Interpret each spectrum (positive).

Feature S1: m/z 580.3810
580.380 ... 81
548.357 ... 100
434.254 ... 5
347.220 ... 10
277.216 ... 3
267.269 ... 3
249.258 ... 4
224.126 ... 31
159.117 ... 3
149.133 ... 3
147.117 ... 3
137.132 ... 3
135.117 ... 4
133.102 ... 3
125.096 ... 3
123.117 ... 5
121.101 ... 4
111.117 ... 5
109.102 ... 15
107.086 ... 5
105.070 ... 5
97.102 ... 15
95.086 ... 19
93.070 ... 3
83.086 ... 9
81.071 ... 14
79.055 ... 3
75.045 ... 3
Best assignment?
Mass differences fit CH4O to 548.357. Low-mass fragments fit 123.117 C9H15+, 111.117 C8H15+, 109.102 C8H13+, 97.102 C7H13+, 95.086 C7H11+, 83.086 C6H11+, 81.071 C6H9+. Elutes at 596 s.

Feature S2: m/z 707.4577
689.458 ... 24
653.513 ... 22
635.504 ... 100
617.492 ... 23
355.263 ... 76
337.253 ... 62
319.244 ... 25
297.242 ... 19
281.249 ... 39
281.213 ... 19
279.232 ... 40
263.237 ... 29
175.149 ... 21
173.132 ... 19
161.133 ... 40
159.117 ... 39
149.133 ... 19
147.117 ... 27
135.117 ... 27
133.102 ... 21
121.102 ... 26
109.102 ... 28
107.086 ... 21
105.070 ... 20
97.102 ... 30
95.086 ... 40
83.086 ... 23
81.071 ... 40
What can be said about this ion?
Low-mass fragments fit 173.132 C13H17+, 161.133 C12H17+, 159.117 C12H15+, 149.133 C11H17+, 147.117 C11H15+, 135.117 C10H15+, 133.102 C10H13+, 121.102 C9H13+, 109.102 C8H13+, 107.086 C8H11+, 105.070 C8H9+, 97.102 C7H13+, 95.086 C7H11+, 83.086 C6H11+, 81.071 C6H9+. Elutes at 597 s.

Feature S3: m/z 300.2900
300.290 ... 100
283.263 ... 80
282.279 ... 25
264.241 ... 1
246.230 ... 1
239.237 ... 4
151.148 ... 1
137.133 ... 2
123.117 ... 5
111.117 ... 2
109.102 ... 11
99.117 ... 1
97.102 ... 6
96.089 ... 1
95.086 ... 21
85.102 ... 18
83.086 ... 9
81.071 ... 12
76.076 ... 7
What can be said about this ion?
Likely Palmitoylethanolamide, CCCCCCCCCCCCCCCC(=O)NCCO or a close isomer (C18H37NO2, [M+H]+). Likely class: Organonitrogen compounds. Elutes at 598 s.
Fragment ions: 300.290 = C18H38NO2+ (precursor) | 283.263 = C18H35O2+ (loss of NH3) | 282.279 = C18H36NO+ (loss of H2O) | 239.237 = C16H31O+ (loss of C2H7NO) | 123.117 = C9H15+ (loss of C9H23NO2) | 109.102 = C8H13+ (loss of C10H25NO2) | 97.102 = C7H13+ | 95.086 = C7H11+ | 85.102 = C6H13+ | 83.086 = C6H11+ | 81.071 = C6H9+ | 76.076 = C3H10NO+
Ranked candidates for C18H37NO2 [M+H]+: Palmitoylethanolamide, CCCCCCCCCCCCCCCC(=O)NCCO (76%) | 2-aminoethyl hexadecanoate, CCCCCCCCCCCCCCCC(=O)OCCN (4%) | not listed (20%)

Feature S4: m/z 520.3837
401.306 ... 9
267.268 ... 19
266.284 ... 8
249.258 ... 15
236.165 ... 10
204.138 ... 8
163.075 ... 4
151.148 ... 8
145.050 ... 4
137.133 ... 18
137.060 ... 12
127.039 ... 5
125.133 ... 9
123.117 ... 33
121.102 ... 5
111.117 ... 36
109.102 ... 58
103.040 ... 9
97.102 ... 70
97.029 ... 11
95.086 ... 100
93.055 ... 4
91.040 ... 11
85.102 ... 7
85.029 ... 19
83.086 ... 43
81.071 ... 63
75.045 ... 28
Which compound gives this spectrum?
Candidate ion formulas, none certain: C27H54NO8+, score 0.72. If C27H54NO8+: fragment formulas: 401.306 C26H41O3+, 267.268 C18H35O+, 266.284 C18H36N+, 249.258 C18H33+, 236.165 C14H22NO2+, 204.138 C13H18NO+, 163.075 C10H11O2+, 151.148 C11H19+, 145.050 C6H9O4+, 137.133 C10H17+, 137.060 C8H9O2+, 127.039 C6H7O3+, 125.133 C9H17+, 123.117 C9H15+, 121.102 C9H13+, 111.117 C8H15+, 109.102 C8H13+, 103.040 C4H7O3+, 97.102 C7H13+, 97.029 C5H5O2+, 95.086 C7H11+, 93.055 C3H9O3+, 91.040 C3H7O3+, 85.102 C6H13+, 85.029 C4H5O2+, 83.086 C6H11+, 81.071 C6H9+, 75.045 C3H7O2+. Elutes at 598 s.

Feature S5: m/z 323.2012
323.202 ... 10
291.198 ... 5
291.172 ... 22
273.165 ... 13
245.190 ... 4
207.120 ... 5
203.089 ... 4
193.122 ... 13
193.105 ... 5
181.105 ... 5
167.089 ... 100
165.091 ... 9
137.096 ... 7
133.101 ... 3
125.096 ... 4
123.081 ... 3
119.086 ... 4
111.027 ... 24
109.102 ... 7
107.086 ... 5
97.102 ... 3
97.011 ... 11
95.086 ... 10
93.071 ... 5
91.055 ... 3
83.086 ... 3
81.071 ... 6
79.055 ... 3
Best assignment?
Ion formula probably C22H27O2+. The call may need more than this one scan. Much of the strong signal is not assigned to this ion. Elutes at 599 s.

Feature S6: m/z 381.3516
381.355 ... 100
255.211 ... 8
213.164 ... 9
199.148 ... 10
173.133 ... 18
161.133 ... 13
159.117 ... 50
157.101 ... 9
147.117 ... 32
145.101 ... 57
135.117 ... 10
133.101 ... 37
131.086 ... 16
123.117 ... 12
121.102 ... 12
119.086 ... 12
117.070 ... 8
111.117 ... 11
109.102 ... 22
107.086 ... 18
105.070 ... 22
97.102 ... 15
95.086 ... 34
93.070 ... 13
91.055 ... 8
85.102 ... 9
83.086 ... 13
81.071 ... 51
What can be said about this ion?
Candidate ion formulas, none certain: C28H45+, score 0.89. If C28H45+: fragments: 255.211 C19H27+, 213.164 C16H21+, 199.148 C15H19+, 173.133 C13H17+, 161.133 C12H17+, 159.117 C12H15+, 157.101 C12H13+, 147.117 C11H15+, 145.101 C11H13+, 135.117 C10H15+, 133.101 C10H13+, 131.086 C10H11+, 123.117 C9H15+, 121.102 C9H13+, 119.086 C9H11+, 117.070 C9H9+, 111.117 C8H15+, 109.102 C8H13+, 107.086 C8H11+, 105.070 C8H9+, 97.102 C7H13+, 95.086 C7H11+, 93.070 C7H9+, 91.055 C7H7+, 85.102 C6H13+, 83.086 C6H11+, 81.071 C6H9+. Elutes at 601 s.

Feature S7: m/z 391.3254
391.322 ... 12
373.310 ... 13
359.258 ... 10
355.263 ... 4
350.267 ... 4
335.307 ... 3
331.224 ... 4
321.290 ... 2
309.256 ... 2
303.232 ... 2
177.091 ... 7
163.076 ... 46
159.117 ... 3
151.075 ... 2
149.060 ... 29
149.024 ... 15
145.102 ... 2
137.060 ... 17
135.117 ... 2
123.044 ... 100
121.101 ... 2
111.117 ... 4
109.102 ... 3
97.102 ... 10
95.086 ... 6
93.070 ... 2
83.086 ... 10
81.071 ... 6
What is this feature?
Low-mass fragments fit 123.044 C7H7O2+, 97.102 C7H13+, 95.086 C7H11+, 83.086 C6H11+, 81.071 C6H9+. Elutes at 602 s.

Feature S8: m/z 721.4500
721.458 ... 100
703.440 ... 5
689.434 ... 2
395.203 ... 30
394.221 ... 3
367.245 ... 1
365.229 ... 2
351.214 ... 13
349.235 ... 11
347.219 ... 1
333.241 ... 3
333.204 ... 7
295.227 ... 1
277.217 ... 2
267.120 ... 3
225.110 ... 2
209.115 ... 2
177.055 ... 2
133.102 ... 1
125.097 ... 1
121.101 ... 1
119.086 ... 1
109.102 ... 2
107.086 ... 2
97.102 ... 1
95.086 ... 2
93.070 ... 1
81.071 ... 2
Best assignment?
Mass differences fit H2O to 703.440. Low-mass fragments fit 109.102 C8H13+, 107.086 C8H11+, 95.086 C7H11+, 81.071 C6H9+. Elutes at 603 s.

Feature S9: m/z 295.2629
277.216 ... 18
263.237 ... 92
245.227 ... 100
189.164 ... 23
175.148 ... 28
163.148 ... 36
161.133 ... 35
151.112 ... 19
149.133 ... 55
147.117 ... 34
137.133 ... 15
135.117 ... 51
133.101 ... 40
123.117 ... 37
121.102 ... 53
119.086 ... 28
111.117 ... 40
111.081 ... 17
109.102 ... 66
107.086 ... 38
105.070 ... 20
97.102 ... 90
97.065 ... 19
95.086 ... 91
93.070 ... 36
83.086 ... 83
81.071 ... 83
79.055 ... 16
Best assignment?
Likely formula C19H34O2 ([M+H]+, ion C19H35O2+). Likely class: Fatty Acyls. Elutes at 603 s.
Fragment ions: 263.237 = C18H31O+ (loss of CH4O) | 245.227 = C18H29+ (loss of CH6O2) | 163.148 = C12H19+ (loss of C7H16O2) | 161.133 = C12H17+ (loss of C7H18O2) | 151.112 = C10H15O+ (loss of C9H20O) | 149.133 = C11H17+ (loss of C8H18O2) | 147.117 = C11H15+ (loss of C8H20O2) | 137.133 = C10H17+ (loss of C9H18O2) | 135.117 = C10H15+ (loss of C9H20O2) | 133.101 = C10H13+ (loss of C9H22O2) | 123.117 = C9H15+ (loss of C10H20O2) | 121.102 = C9H13+ (loss of C10H22O2) | 119.086 = C9H11+ (loss of C10H24O2) | 111.117 = C8H15+ (loss of C11H20O2) | 111.081 = C7H11O+ (loss of C12H24O) | 109.102 = C8H13+ (loss of C11H22O2) | 107.086 = C8H11+ (loss of C11H24O2) | 105.070 = C8H9+ (loss of C11H26O2) | 97.102 = C7H13+ (loss of C12H22O2) | 97.065 = C6H9O+ (loss of C13H26O) | 95.086 = C7H11+ | 93.070 = C7H9+ | 83.086 = C6H11+ | 81.071 = C6H9+ | 79.055 = C6H7+

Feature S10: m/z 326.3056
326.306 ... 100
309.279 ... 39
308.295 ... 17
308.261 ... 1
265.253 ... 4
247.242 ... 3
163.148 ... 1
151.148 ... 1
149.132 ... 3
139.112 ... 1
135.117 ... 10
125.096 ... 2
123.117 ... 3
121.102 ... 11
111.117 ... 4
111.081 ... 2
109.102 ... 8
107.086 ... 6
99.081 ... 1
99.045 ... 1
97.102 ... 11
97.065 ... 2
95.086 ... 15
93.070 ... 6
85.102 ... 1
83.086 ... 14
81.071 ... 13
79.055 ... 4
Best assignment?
Tentatively the lipid NAE 18:1 (C20H39NO2, [M+H]+). Elutes at 604 s.
Fragment ions: 326.306 = C20H40NO2+ (precursor) | 309.279 = C20H37O2+ (loss of NH3) | 308.295 = C20H38NO+ (loss of H2O) | 265.253 = C18H33O+ (loss of C2H7NO) | 247.242 = C18H31+ (loss of C2H9NO2) | 149.132 = C11H17+ (loss of C9H23NO2) | 135.117 = C10H15+ (loss of C10H25NO2) | 125.096 = C8H13O+ | 123.117 = C9H15+ | 121.102 = C9H13+ | 111.117 = C8H15+ | 111.081 = C7H11O+ | 109.102 = C8H13+ | 107.086 = C8H11+ | 97.102 = C7H13+ | 97.065 = C6H9O+ | 95.086 = C7H11+ | 93.070 = C7H9+ | 83.086 = C6H11+ | 81.071 = C6H9+ | 79.055 = C6H7+

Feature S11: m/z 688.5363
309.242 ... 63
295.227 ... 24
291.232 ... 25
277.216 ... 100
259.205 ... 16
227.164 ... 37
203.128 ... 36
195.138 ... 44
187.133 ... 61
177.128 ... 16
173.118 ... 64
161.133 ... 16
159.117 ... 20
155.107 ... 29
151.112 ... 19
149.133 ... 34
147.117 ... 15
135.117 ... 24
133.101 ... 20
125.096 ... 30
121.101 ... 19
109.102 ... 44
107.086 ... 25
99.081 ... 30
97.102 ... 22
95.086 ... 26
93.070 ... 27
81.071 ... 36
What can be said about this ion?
Candidate ion formulas, none certain: C38H74NO9+, score 0.79. The first would be C38H73NO9 as [M+H]+. If C38H74NO9+: peaks explained: 309.242 C19H33O3+, 295.227 C18H31O3+, 291.232 C19H31O2+, 277.216 C18H29O2+, 259.205 C18H27O+, 227.164 C13H23O3+, 203.128 C10H19O4+, 195.138 C12H19O2+, 187.133 C10H19O3+, 177.128 C12H17O+, 173.118 C9H17O3+, 161.133 C12H17+, 159.117 C12H15+, 155.107 C9H15O2+, 151.112 C10H15O+, 149.133 C11H17+, 147.117 C11H15+, 135.117 C10H15+, 133.101 C10H13+, 125.096 C8H13O+, 121.101 C9H13+, 109.102 C8H13+, 107.086 C8H11+, 99.081 C6H11O+, 97.102 C7H13+, 95.086 C7H11+, 93.070 C7H9+, 81.071 C6H9+. Elutes at 605 s.

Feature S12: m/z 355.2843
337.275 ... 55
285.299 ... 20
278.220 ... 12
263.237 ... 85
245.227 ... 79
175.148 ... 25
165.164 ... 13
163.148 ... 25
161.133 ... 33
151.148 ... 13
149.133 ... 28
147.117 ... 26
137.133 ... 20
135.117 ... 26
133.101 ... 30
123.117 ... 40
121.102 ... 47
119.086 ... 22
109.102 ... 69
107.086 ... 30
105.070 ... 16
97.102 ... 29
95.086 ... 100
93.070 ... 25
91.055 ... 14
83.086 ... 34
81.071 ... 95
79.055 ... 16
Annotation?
Likely formula C21H38O4 ([M+H]+, ion C21H39O4+). Elutes at 606 s.
Fragment ions: 337.275 = C21H37O3+ (loss of H2O) | 263.237 = C18H31O+ (loss of C3H8O3) | 245.227 = C18H29+ (loss of C3H10O4) | 175.148 = C13H19+ (loss of C8H20O4) | 165.164 = C12H21+ (loss of C9H18O4) | 163.148 = C12H19+ (loss of C9H20O4) | 161.133 = C12H17+ (loss of C9H22O4) | 151.148 = C11H19+ | 149.133 = C11H17+ | 147.117 = C11H15+ | 137.133 = C10H17+ | 135.117 = C10H15+ | 133.101 = C10H13+ | 123.117 = C9H15+ | 121.102 = C9H13+ | 119.086 = C9H11+ | 109.102 = C8H13+ | 107.086 = C8H11+ | 105.070 = C8H9+ | 97.102 = C7H13+ | 95.086 = C7H11+ | 93.070 = C7H9+ | 91.055 = C7H7+ | 83.086 = C6H11+ | 81.071 = C6H9+ | 79.055 = C6H7+

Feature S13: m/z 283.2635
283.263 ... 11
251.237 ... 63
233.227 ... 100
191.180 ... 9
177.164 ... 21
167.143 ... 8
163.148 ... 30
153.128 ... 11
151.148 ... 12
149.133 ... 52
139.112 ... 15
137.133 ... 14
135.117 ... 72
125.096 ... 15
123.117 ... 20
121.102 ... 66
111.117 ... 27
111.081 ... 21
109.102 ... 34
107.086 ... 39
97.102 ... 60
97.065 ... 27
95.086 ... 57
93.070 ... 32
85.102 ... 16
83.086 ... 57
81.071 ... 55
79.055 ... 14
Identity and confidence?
The ion is C18H35O2+. Likely class: Fatty Acyls. Elutes at 609 s.
Fragment ions: 283.263 = C18H35O2+ (precursor) | 251.237 = C17H31O+ (loss of CH4O) | 233.227 = C17H29+ (loss of CH6O2) | 167.143 = C11H19O+ (loss of C7H16O) | 153.128 = C10H17O+ (loss of C8H18O) | 151.148 = C11H19+ (loss of C7H16O2) | 149.133 = C11H17+ (loss of C7H18O2) | 139.112 = C9H15O+ (loss of C9H20O) | 137.133 = C10H17+ (loss of C8H18O2) | 135.117 = C10H15+ (loss of C8H20O2) | 125.096 = C8H13O+ (loss of C10H22O) | 123.117 = C9H15+ (loss of C9H20O2) | 121.102 = C9H13+ (loss of C9H22O2) | 111.117 = C8H15+ (loss of C10H20O2) | 111.081 = C7H11O+ (loss of C11H24O) | 109.102 = C8H13+ (loss of C10H22O2) | 107.086 = C8H11+ (loss of C10H24O2) | 97.102 = C7H13+ (loss of C11H22O2) | 97.065 = C6H9O+ (loss of C12H26O) | 95.086 = C7H11+ (loss of C11H24O2) | 93.070 = C7H9+ (loss of C11H26O2) | 85.102 = C6H13+ (loss of C12H22O2) | 83.086 = C6H11+ | 81.071 = C6H9+ | 79.055 = C6H7+

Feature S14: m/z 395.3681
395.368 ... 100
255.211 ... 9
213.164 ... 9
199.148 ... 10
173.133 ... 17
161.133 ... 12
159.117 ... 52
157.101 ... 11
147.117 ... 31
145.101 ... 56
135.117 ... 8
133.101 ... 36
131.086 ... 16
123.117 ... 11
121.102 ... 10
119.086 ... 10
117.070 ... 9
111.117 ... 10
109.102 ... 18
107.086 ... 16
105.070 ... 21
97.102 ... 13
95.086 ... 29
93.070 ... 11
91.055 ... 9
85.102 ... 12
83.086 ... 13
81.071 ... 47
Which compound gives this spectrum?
Ion formula probably C29H47+. Likely class: Steroids and steroid derivatives. Elutes at 612 s.
Fragment ions: 395.368 = C29H47+ (precursor) | 255.211 = C19H27+ (loss of C10H20) | 213.164 = C16H21+ (loss of C13H26) | 199.148 = C15H19+ (loss of C14H28) | 173.133 = C13H17+ | 161.133 = C12H17+ | 159.117 = C12H15+ | 157.101 = C12H13+ | 147.117 = C11H15+ | 145.101 = C11H13+ | 135.117 = C10H15+ | 133.101 = C10H13+ | 131.086 = C10H11+ | 123.117 = C9H15+ | 121.102 = C9H13+ | 119.086 = C9H11+ | 117.070 = C9H9+ | 111.117 = C8H15+ | 109.102 = C8H13+ | 107.086 = C8H11+ | 105.070 = C8H9+ | 97.102 = C7H13+ | 95.086 = C7H11+ | 93.070 = C7H9+ | 91.055 = C7H7+ | 85.102 = C6H13+ | 83.086 = C6H11+ | 81.071 = C6H9+
Ranked candidates: Ikshusterol, CCC(CCC(C)C1CCC2C3C(O)C=C4CC(O)CCC4(C)C3CCC12C)C(C)C as [M+H-2H2O]+ (19%) | Stigmast-4-ene-3,6-diol, CCC(CCC(C)C1CCC2C3CC(O)C4=CC(O)CCC4(C)C3CCC12C)C(C)C as [M+H-2H2O]+ (4%) | CCC(CCC(C)C1CCC2C3C=CC4=CC=CCC4(C)C3CCC12C)C(C)C as [M+H]+ (4%) | not listed (73%)

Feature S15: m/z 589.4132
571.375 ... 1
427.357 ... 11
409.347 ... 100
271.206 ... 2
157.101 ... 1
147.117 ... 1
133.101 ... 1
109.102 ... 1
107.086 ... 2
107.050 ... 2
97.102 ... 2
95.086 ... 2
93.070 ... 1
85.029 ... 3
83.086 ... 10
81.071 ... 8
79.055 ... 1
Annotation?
Tentatively CCC(C=CC(C)C1CCC2C3C(=O)C=C4CC(OC5OC(CO)C(O)C(O)C5O)CCC4(C)C3CCC12C)C(C)C or a related isomer (C35H56O7, [M+H]+). Elutes at 612 s.
Fragment ions: 427.357 = C29H47O2+ (loss of C6H10O5) | 409.347 = C29H45O+ (loss of C6H12O6) | 83.086 = C6H11+ | 81.071 = C6H9+
Ranked candidates for C35H56O7 [M+H]+: CCC(C=CC(C)C1CCC2C3C(=O)C=C4CC(OC5OC(CO)C(O)C(O)C5O)CCC4(C)C3CCC12C)C(C)C (40%) | COC12CC=C3C(=CCC4(C)C3CCC4C(C)C=CC(C)C(C)C)C1(C)CCC(OC1OC(CO)C(O)C(O)C1O)C2 (5%) | not listed (55%)

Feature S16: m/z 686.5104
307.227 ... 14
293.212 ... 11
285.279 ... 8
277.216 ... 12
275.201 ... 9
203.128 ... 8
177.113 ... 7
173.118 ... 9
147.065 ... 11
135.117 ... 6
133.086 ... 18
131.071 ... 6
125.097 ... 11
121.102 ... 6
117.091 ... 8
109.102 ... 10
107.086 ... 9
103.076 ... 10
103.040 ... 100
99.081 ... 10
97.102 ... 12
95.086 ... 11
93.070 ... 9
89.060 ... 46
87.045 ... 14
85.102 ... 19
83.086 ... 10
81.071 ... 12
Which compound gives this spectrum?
Low-mass fragments fit 173.118 C9H17O3+, 135.117 C10H15+, 133.086 C6H13O3+, 131.071 C6H11O3+, 125.097 C8H13O+, 121.102 C9H13+, 117.091 C6H13O2+, 109.102 C8H13+, 107.086 C8H11+, 103.076 C5H11O2+, 103.040 C4H7O3+, 99.081 C6H11O+, 97.102 C7H13+, 95.086 C7H11+, 93.070 C7H9+, 89.060 C4H9O2+, 87.045 C4H7O2+, 85.102 C6H13+, 83.086 C6H11+, 81.071 C6H9+. Elutes at 614 s.

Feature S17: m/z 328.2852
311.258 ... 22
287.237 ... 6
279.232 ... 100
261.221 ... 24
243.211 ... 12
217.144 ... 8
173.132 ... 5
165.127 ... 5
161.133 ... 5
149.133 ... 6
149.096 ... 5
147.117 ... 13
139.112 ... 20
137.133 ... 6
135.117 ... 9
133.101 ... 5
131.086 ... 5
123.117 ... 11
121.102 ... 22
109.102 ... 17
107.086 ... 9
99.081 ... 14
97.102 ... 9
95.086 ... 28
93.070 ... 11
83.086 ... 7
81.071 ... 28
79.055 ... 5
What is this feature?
Likely formula C19H34O3 ([M+NH4]+, ion C19H38NO3+). Elutes at 614 s.
Fragment ions: 311.258 = C19H35O3+ (loss of NH3) | 279.232 = C18H31O2+ (loss of CH7NO) | 261.221 = C18H29O+ (loss of CH9NO2) | 243.211 = C18H27+ (loss of CH11NO3) | 173.132 = C13H17+ (loss of C6H21NO3) | 165.127 = C11H17O+ (loss of C8H21NO2) | 161.133 = C12H17+ (loss of C7H21NO3) | 149.133 = C11H17+ (loss of C8H21NO3) | 149.096 = C10H13O+ (loss of C9H25NO2) | 147.117 = C11H15+ (loss of C8H23NO3) | 139.112 = C9H15O+ (loss of C10H23NO2) | 137.133 = C10H17+ (loss of C9H21NO3) | 135.117 = C10H15+ (loss of C9H23NO3) | 133.101 = C10H13+ (loss of C9H25NO3) | 131.086 = C10H11+ (loss of C9H27NO3) | 123.117 = C9H15+ | 121.102 = C9H13+ | 109.102 = C8H13+ | 107.086 = C8H11+ | 99.081 = C6H11O+ | 97.102 = C7H13+ | 95.086 = C7H11+ | 93.070 = C7H9+ | 83.086 = C6H11+ | 81.071 = C6H9+ | 79.055 = C6H7+

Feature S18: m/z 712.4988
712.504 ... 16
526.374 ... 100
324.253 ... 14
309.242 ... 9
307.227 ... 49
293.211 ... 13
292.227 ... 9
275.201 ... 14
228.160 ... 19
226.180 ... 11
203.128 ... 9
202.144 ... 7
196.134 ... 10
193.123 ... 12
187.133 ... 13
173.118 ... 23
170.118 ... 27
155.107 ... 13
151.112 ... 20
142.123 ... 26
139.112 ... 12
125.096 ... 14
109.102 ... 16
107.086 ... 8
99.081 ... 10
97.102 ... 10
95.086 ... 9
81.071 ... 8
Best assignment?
Ion formula probably C39H70NO10+. Elutes at 615 s.
Fragment ions: 712.504 = C39H70NO10+ (precursor) | 526.374 = C29H52NO7+ (loss of C10H18O3) | 324.253 = C19H34NO3+ | 309.242 = C19H33O3+ | 307.227 = C19H31O3+ | 293.211 = C18H29O3+ | 292.227 = C18H30NO2+ | 275.201 = C18H27O2+ | 228.160 = C12H22NO3+ | 226.180 = C13H24NO2+ | 203.128 = C10H19O4+ | 202.144 = C10H20NO3+ | 196.134 = C11H18NO2+ | 193.123 = C12H17O2+ | 187.133 = C10H19O3+ | 173.118 = C9H17O3+ | 170.118 = C9H16NO2+ | 155.107 = C9H15O2+ | 151.112 = C10H15O+ | 142.123 = C8H16NO+ | 139.112 = C9H15O+ | 125.096 = C8H13O+ | 109.102 = C8H13+ | 107.086 = C8H11+ | 99.081 = C6H11O+ | 97.102 = C7H13+ | 95.086 = C7H11+ | 81.071 = C6H9+

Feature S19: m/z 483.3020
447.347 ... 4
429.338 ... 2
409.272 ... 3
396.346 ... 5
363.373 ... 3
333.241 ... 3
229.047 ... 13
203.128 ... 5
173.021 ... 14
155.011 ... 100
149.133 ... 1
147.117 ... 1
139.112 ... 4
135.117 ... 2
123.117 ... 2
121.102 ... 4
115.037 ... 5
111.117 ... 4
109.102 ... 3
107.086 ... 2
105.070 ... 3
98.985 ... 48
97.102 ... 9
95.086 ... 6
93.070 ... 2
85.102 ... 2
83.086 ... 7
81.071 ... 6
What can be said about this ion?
Low-mass fragments fit 97.102 C7H13+, 95.086 C7H11+, 83.086 C6H11+, 81.071 C6H9+. Elutes at 615 s.

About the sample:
Species: Mus musculus
Acquired on: Q Exactive
Preparation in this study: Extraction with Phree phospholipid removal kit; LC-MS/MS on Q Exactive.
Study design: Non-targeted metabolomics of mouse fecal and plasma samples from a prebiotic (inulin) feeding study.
Extract: Phree phospholipid removal kit
Material: feces
Treatment: inulin prebiotic
Dataset: Plasma and Fecal Samples
Accession: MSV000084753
